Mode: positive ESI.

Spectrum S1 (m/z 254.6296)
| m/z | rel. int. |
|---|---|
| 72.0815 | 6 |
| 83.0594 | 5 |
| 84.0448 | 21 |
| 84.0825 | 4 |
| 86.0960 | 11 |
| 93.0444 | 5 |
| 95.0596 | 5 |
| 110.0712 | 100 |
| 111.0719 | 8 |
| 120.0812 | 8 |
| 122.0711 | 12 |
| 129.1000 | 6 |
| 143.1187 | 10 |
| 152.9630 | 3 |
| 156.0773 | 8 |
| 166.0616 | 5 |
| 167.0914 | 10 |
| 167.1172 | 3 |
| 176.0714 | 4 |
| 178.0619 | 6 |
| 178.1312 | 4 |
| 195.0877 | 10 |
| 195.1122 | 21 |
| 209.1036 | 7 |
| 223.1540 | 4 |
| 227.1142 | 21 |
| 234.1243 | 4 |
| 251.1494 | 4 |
Unknown. RT = 0.7 min

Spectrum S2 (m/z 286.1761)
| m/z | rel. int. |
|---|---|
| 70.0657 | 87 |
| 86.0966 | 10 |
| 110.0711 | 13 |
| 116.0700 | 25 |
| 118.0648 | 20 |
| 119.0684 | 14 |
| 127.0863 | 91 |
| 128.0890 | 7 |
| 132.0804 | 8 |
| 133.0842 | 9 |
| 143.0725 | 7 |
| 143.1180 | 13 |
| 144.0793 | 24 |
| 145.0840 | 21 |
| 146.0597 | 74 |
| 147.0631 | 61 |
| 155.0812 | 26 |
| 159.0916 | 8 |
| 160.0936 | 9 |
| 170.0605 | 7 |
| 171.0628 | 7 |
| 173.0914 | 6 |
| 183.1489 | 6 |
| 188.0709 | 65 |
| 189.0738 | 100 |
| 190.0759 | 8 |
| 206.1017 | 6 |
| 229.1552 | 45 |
Tentatively Gly-Pro-Ile, CCC(C)C(NC(=O)C1CCCN1C(=O)CN)C(=O)O or a related isomer (C13H23N3O4, [M+H]+). RT = 0.9 min.
Ranked candidates for C13H23N3O4 [M+H]+: Gly-Pro-Ile, CCC(C)C(NC(=O)C1CCCN1C(=O)CN)C(=O)O 0.20; not listed 0.80
Fragment ions: 70.0657: C4H8N+; 86.0966: C5H12N+; 110.0711: C5H8N3+; 116.0700: C5H10NO2+; 118.0648: C8H8N+; 127.0863: C6H11N2O+; 132.0804: C9H10N+; 143.1180: C7H15N2O+; 146.0597: C9H8NO+; 155.0812: C7H11N2O2+; 159.0916: C10H11N2+; 173.0914: C7H13N2O3+; 183.1489: C10H19N2O+; 229.1552: C11H21N2O3+ (loss of C2H3NO)

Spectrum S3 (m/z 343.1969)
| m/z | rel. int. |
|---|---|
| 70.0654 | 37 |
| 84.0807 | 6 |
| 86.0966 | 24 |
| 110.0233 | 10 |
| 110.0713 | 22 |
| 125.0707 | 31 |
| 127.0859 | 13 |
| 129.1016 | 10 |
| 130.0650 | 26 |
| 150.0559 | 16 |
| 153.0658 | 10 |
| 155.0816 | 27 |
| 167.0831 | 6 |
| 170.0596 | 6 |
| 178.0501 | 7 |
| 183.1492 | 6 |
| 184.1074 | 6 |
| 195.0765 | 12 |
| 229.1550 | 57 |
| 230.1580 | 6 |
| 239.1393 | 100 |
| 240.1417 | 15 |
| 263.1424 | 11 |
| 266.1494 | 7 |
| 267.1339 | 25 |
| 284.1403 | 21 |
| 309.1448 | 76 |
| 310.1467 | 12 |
Ion C15H27N4O5+, likely [M+H]+ of C15H26N4O5; structure open. RT = 1.0 min.
Fragment ions: 70.0654: C4H8N+; 84.0807: C5H10N+; 86.0966: C5H12N+; 110.0233: C5H4NO2+; 110.0713: C5H8N3+; 125.0707: C6H9N2O+; 127.0859: C6H11N2O+; 129.1016: C6H13N2O+; 130.0650: C9H8N+; 153.0658: C7H9N2O2+; 155.0816: C7H11N2O2+; 170.0596: C11H8NO+; 178.0501: C9H8NO3+; 183.1492: C10H19N2O+; 184.1074: C8H14N3O2+; 195.0765: C9H11N2O3+; 229.1550: C11H21N2O3+; 239.1393: C12H19N2O3+; 266.1494: C13H20N3O3+ (loss of C2H7NO2); 267.1339: C13H19N2O4+ (loss of C2H8N2O)

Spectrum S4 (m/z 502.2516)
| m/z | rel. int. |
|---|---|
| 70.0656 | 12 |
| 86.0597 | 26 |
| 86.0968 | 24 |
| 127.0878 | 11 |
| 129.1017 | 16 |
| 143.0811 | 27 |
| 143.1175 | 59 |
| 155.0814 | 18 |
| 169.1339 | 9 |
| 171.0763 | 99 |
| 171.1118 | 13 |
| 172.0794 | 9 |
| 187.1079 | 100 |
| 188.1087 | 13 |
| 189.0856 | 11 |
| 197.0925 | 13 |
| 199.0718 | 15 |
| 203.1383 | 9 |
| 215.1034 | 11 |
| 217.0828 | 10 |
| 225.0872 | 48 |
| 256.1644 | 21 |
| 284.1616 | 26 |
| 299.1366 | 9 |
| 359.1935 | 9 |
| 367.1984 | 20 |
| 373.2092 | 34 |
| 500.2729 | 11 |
Best ion formula, uncertain: C21H36N5O9+. The call may need more than this one scan. RT = 1.0 min.
Fragment ions: 70.0656: C4H8N+; 86.0597: C4H8NO+; 86.0968: C5H12N+; 129.1017: C6H13N2O+; 143.0811: C6H11N2O2+; 143.1175: C7H15N2O+; 155.0814: C7H11N2O2+; 169.1339: C9H17N2O+; 171.0763: C7H11N2O3+; 171.1118: C8H15N2O2+; 187.1079: C8H15N2O3+; 197.0925: C9H13N2O3+; 199.0718: C8H11N2O4+; 203.1383: C9H19N2O3+; 215.1034: C9H15N2O4+; 225.0872: C10H13N2O4+; 256.1644: C12H22N3O3+; 284.1616: C15H24O5+•

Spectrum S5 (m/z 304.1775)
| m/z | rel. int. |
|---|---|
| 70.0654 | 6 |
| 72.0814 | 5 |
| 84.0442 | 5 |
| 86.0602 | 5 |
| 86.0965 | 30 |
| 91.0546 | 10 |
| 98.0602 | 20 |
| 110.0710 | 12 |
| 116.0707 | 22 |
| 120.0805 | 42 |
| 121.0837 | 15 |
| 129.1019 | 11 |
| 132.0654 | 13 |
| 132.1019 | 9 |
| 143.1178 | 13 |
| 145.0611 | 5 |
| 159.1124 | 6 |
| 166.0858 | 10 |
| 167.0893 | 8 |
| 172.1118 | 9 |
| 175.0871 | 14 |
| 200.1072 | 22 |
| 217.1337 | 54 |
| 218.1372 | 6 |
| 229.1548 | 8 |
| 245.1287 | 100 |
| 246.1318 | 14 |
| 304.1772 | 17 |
[M+H]+ of C15H21N5O2; probably N=C(N)NCCCC1NC(=O)C(Cc2ccccc2)NC1=O or a near isomer. Likely class: Carboxylic acids and derivatives. RT = 0.8 min.
Ranked candidates for C15H21N5O2 [M+H]+: N=C(N)NCCCC1NC(=O)C(Cc2ccccc2)NC1=O 0.72; not listed 0.28
Fragment ions: 70.0654: C4H8N+; 72.0814: C4H10N+; 84.0442: C4H6NO+; 86.0602: C4H8NO+; 86.0965: C5H12N+; 91.0546: C7H7+; 98.0602: C5H8NO+; 110.0710: C5H8N3+; 116.0707: C5H10NO2+; 120.0805: C8H10N+; 129.1019: C6H13N2O+; 132.1019: C6H14NO2+; 143.1178: C7H15N2O+; 159.1124: C7H15N2O2+; 166.0858: C9H12NO2+; 172.1118: C12H14N+; 175.0871: C10H11N2O+; 200.1072: C13H14NO+; 217.1337: C13H17N2O+ (loss of C2H5N3O); 245.1287: C14H17N2O2+ (loss of CH5N3); 304.1772: C15H22N5O2+ precursor

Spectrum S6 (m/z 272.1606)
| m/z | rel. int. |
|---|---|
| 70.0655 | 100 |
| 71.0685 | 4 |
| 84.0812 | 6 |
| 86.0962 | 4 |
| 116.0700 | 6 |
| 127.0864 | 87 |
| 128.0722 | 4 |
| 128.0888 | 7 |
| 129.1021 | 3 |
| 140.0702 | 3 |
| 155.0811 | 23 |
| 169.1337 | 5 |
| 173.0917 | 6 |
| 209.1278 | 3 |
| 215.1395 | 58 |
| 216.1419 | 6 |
Tentatively Gly-Pro-Val, CC(C)C(NC(=O)C1CCCN1C(=O)CN)C(=O)O or a related isomer (C12H21N3O4, [M+H]+). Likely class: Polypeptides. RT = 0.5 min.
Ranked candidates for C12H21N3O4 [M+H]+: Gly-Pro-Val, CC(C)C(NC(=O)C1CCCN1C(=O)CN)C(=O)O 0.66; not listed 0.34
Fragment ions: 70.0655: C4H8N+; 84.0812: C5H10N+; 116.0700: C5H10NO2+; 127.0864: C6H11N2O+; 155.0811: C7H11N2O2+; 169.1337: C9H17N2O+; 173.0917: C7H13N2O3+ (loss of C5H9NO); 215.1395: C10H19N2O3+ (loss of C2H3NO)

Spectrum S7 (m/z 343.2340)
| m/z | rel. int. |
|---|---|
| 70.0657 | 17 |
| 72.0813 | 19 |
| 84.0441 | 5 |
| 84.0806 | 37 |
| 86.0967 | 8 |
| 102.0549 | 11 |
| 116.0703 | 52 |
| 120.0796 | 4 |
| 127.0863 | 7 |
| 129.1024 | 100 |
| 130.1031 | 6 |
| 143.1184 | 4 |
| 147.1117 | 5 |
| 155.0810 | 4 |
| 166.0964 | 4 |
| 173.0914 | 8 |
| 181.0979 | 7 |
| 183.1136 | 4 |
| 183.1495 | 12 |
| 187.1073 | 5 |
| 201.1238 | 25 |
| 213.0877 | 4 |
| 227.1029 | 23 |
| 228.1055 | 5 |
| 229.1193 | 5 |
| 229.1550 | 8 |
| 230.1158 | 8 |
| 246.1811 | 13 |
Tentatively Lys-Val-Pro, CC(C)C(NC(=O)C(N)CCCCN)C(=O)N1CCCC1C(=O)O or a related isomer (C16H30N4O4, [M+H]+). Likely class: Carboxylic acids and derivatives. RT = 0.5 min.
Ranked candidates for C16H30N4O4 [M+H]+: Lys-Val-Pro, CC(C)C(NC(=O)C(N)CCCCN)C(=O)N1CCCC1C(=O)O 0.65; not listed 0.35
Fragment ions: 70.0657: C4H8N+; 72.0813: C4H10N+; 84.0441: C4H6NO+; 84.0806: C5H10N+; 86.0967: C5H12N+; 102.0549: C4H8NO2+; 116.0703: C5H10NO2+; 120.0796: C8H10N+; 127.0863: C6H11N2O+; 129.1024: C6H13N2O+; 147.1117: C6H15N2O2+; 155.0810: C7H11N2O2+; 173.0914: C7H13N2O3+; 183.1495: C10H19N2O+; 187.1073: C8H15N2O3+; 201.1238: C9H17N2O3+; 213.0877: C9H13N2O4+; 227.1029: C10H15N2O4+; 229.1550: C11H21N2O3+; 246.1811: C11H24N3O3+ (loss of C5H7NO)

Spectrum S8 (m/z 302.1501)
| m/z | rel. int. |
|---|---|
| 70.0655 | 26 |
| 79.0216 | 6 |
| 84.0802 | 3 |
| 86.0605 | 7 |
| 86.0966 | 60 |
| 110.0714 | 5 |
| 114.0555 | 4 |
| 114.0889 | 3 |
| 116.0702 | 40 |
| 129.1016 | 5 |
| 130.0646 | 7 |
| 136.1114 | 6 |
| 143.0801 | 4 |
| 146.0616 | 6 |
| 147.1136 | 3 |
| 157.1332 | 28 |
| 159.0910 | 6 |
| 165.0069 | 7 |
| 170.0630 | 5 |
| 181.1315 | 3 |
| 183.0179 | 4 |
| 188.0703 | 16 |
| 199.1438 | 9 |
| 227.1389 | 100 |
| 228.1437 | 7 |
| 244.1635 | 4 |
Ranked ion formulas (unconfirmed): C16H20N3O3+, score 0.67. The first would be C16H19N3O3 as [M+H]+. If C16H20N3O3+: peaks explained: 188.0703 C11H10NO2+, 159.0910 C10H11N2+, 136.1114 C9H14N+, 130.0646 C9H8N+, 129.1016 C6H13N2O+, 116.0702 C5H10NO2+, 110.0714 C5H8N3+, 86.0966 C5H12N+, 86.0605 C4H8NO+, 70.0655 C4H8N+. RT = 2.0 min

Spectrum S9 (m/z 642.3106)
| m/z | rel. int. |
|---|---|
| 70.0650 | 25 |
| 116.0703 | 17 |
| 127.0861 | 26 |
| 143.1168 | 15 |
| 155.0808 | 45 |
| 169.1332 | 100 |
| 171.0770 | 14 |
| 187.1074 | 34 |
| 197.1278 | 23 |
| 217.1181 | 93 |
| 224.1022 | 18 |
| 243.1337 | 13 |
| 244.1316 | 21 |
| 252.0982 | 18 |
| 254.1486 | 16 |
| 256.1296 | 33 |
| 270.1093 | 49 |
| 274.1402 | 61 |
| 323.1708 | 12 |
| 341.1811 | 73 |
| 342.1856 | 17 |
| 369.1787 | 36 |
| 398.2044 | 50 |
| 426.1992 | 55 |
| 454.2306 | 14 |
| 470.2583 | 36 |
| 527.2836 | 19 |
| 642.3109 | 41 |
Ion C27H44N7O11+, likely [M+H]+ of C27H43N7O11; structure open. RT = 1.9 min.
Fragment ions: 70.0650: C4H8N+; 116.0703: C5H10NO2+; 127.0861: C6H11N2O+; 143.1168: C7H15N2O+; 155.0808: C7H11N2O2+; 169.1332: C9H17N2O+; 171.0770: C7H11N2O3+; 187.1074: C8H15N2O3+; 197.1278: C10H17N2O2+; 224.1022: C10H14N3O3+; 254.1486: C12H20N3O3+; 642.3109: C27H44N7O11+ precursor

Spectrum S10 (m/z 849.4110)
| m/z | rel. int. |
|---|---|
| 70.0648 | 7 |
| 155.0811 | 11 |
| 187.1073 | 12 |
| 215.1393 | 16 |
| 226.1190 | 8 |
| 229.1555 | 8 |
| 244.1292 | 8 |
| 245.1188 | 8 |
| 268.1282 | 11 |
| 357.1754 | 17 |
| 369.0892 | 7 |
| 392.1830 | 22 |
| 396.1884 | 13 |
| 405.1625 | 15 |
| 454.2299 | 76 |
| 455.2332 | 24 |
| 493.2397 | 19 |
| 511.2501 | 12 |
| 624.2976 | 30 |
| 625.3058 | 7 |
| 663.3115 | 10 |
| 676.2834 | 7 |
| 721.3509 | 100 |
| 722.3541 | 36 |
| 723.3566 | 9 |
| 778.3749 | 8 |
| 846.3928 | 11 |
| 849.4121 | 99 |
Low-mass fragments fit 70.0648 C4H8N+. RT = 2.2 min

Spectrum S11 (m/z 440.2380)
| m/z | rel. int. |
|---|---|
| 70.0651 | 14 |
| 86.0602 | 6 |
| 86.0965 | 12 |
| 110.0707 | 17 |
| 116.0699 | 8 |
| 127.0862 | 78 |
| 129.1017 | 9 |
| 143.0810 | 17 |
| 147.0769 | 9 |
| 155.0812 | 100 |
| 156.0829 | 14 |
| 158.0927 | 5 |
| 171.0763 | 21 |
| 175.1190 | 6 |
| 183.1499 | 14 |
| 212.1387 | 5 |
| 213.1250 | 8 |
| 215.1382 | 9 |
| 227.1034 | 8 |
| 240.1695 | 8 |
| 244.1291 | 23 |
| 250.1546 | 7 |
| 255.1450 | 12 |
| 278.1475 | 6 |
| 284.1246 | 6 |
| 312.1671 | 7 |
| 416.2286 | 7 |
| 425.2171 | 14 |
Low-mass fragments fit 143.0810 C6H11N2O2+, 116.0699 C5H10NO2+, 110.0707 C5H8N3+, 86.0965 C5H12N+, 86.0602 C4H8NO+, 70.0651 C4H8N+. Ranked ion formulas (unconfirmed): C21H34N3O7+, score 0.11. RT = 1.5 min

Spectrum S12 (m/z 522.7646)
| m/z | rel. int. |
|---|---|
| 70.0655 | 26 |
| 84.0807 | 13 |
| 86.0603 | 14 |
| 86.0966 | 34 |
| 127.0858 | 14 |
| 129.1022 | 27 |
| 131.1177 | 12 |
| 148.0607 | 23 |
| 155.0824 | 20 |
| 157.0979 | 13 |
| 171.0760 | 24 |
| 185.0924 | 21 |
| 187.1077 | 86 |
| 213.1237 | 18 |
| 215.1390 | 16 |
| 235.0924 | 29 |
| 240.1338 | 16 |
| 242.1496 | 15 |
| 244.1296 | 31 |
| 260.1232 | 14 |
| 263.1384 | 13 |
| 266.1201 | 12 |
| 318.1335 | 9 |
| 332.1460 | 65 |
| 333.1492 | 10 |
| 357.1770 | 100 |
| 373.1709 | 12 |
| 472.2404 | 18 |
Low-mass fragments fit 171.0760 C7H11N2O3+, 131.1177 C6H15N2O+, 129.1022 C6H13N2O+, 86.0966 C5H12N+, 86.0603 C4H8NO+, 84.0807 C5H10N+, 70.0655 C4H8N+. RT = 2.3 min

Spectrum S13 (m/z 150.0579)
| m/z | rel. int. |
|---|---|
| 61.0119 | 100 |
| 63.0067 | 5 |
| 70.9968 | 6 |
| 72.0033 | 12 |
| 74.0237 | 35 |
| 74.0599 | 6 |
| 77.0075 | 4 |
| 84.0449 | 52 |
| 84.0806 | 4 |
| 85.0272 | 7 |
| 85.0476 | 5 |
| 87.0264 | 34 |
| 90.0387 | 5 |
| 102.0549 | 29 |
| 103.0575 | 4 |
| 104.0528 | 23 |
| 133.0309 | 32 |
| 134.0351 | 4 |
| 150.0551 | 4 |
Composition C5H12NO2S+; not identified further. Likely class: Carboxylic acids and derivatives. RT = 0.3 min.
Fragment ions: 74.0237: C2H4NO2+ (loss of C3H8S); 74.0599: C3H8NO+ (loss of C2H4OS); 84.0449: C4H6NO+ (loss of CH6OS); 84.0806: C5H10N+ (loss of H2O2S); 87.0264: C4H7S+ (loss of CH5NO2); 102.0549: C4H8NO2+ (loss of CH4S); 104.0528: C4H10NS+ (loss of CH2O2); 133.0309: C5H9O2S+ (loss of NH3)

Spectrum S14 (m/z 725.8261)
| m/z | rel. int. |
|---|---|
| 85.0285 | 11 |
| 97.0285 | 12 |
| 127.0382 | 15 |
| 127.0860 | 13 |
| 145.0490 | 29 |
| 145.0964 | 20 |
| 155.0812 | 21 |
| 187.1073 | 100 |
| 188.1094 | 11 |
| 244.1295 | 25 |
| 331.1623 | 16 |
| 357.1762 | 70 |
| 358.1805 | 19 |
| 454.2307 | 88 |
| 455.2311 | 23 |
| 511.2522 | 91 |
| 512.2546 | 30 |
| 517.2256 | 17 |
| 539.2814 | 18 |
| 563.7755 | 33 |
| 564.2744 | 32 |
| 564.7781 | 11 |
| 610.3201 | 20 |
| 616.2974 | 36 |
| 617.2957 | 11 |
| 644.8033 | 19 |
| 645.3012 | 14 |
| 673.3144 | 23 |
Low-mass fragments fit 145.0964 C6H13N2O2+, 97.0285 C5H5O2+, 85.0285 C4H5O2+. RT = 1.4 min

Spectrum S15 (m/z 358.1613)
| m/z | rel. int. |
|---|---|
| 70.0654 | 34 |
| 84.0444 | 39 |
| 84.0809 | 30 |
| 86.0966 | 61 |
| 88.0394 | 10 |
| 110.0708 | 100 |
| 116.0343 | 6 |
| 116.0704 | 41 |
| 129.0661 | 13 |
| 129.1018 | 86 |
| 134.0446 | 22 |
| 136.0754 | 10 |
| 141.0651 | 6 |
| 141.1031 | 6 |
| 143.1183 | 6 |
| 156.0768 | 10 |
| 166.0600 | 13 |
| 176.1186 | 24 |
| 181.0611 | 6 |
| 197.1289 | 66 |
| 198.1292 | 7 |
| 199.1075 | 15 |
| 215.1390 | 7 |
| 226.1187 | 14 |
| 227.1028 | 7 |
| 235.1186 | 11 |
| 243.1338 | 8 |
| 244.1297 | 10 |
Ion C15H24N3O7+, likely [M+H]+ of C15H23N3O7; structure open. A better scan would help confirm this. RT = 1.8 min.
Fragment ions: 70.0654: C4H8N+; 84.0444: C4H6NO+; 84.0809: C5H10N+; 86.0966: C5H12N+; 88.0394: C3H6NO2+; 110.0708: C5H8N3+; 116.0343: C4H6NO3+; 116.0704: C5H10NO2+; 129.0661: C5H9N2O2+; 129.1018: C6H13N2O+; 134.0446: C4H8NO4+; 136.0754: C8H10NO+; 141.0651: C6H9N2O2+; 143.1183: C7H15N2O+; 156.0768: C6H10N3O2+; 166.0600: C7H8N3O2+; 176.1186: C10H14N3+; 181.0611: C8H9N2O3+; 197.1289: C10H17N2O2+; 199.1075: C9H15N2O3+; 215.1390: C10H19N2O3+; 226.1187: C10H16N3O3+; 227.1028: C10H15N2O4+; 235.1186: C13H17NO3+•; 243.1338: C11H19N2O4+; 244.1297: C10H18N3O4+

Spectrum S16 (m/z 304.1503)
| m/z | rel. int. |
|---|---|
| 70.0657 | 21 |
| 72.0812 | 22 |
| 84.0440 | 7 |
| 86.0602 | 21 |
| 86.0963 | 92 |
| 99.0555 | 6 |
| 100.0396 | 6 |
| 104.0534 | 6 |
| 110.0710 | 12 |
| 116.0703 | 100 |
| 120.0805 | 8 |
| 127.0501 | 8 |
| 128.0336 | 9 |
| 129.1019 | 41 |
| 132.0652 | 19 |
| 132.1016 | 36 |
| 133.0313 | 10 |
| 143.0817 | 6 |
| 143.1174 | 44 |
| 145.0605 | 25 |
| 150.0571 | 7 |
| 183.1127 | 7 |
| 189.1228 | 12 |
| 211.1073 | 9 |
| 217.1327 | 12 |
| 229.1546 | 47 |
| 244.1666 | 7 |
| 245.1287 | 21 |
Ion C12H22N3O6+, likely [M+H]+ of C12H21N3O6; structure open. RT = 0.9 min.
Ranked candidates for C12H21N3O6 [M+H]+: Asp-Gly-Ile, CCC(C)C(NC(=O)CNC(=O)C(N)CC(=O)O)C(=O)O 0.15; Gly-Asp-Ile, CCC(C)C(NC(=O)C(CC(=O)O)NC(=O)CN)C(=O)O 0.11; Asp-Gly-Leu, CC(C)CC(NC(=O)CNC(=O)C(N)CC(=O)O)C(=O)O 0.09; Ser-Thr-Pro, CC(O)C(NC(=O)C(N)CO)C(=O)N1CCCC1C(=O)O 0.04; not listed 0.61
Fragment ions: 70.0657: C4H8N+; 72.0812: C4H10N+; 84.0440: C4H6NO+; 86.0602: C4H8NO+; 86.0963: C5H12N+; 99.0555: C4H7N2O+; 100.0396: C4H6NO2+; 110.0710: C5H8N3+; 116.0703: C5H10NO2+; 120.0805: C8H10N+; 127.0501: C5H7N2O2+; 128.0336: C5H6NO3+; 129.1019: C6H13N2O+; 132.0652: C5H10NO3+; 132.1016: C6H14NO2+; 143.0817: C6H11N2O2+; 143.1174: C7H15N2O+; 145.0605: C5H9N2O3+; 183.1127: C9H15N2O2+; 189.1228: C8H17N2O3+; 211.1073: C10H15N2O3+ (loss of C2H7NO3); 229.1546: C11H21N2O3+ (loss of CHNO3)

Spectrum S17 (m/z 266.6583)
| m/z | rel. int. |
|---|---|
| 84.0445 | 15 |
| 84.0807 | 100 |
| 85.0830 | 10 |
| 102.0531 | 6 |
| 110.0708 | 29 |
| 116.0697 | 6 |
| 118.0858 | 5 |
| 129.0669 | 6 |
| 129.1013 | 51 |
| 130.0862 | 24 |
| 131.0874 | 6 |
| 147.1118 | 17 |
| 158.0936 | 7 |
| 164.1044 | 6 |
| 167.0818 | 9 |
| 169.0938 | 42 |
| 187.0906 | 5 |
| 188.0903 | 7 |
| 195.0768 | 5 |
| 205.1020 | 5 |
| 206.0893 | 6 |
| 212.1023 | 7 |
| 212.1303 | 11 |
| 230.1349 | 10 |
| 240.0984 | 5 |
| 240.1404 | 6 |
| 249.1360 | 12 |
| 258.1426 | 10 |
Unknown. RT = 0.2 min

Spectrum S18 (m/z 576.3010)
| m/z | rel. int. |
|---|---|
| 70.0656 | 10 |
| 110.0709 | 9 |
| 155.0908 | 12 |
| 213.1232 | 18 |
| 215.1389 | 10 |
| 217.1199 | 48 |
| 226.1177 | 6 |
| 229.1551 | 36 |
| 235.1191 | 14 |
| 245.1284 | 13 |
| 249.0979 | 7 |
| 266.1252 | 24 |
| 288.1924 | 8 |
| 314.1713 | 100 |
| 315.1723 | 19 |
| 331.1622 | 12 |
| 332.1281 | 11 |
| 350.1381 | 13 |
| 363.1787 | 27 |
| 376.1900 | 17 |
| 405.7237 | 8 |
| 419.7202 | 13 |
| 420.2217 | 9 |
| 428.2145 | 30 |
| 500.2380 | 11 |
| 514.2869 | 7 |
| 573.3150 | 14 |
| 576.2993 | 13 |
Low-mass fragments fit 110.0709 C5H8N3+, 70.0656 C4H8N+. RT = 2.3 min

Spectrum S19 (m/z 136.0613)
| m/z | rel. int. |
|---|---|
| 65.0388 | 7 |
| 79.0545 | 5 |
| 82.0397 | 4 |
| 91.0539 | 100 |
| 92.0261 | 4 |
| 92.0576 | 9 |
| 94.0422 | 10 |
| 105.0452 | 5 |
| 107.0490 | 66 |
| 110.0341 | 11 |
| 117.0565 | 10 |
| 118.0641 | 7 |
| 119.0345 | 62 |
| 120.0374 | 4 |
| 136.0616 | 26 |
Best ion formula, uncertain: C5H6N5+. The call may need more than this one scan. RT = 0.3 min

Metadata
Source: Bacteroides thetaiotaomicron
MS platform: impact HD
Extract: methanol-water (1:1)
Time: 48 h
Medium: diluted BHI
Treatment: no compound mix (control)
Material: bacterial culture
Strain: VPI-5482
Setting: anaerobic
Dataset: Human Gut Bacteria Pilot Biotransformation 48h
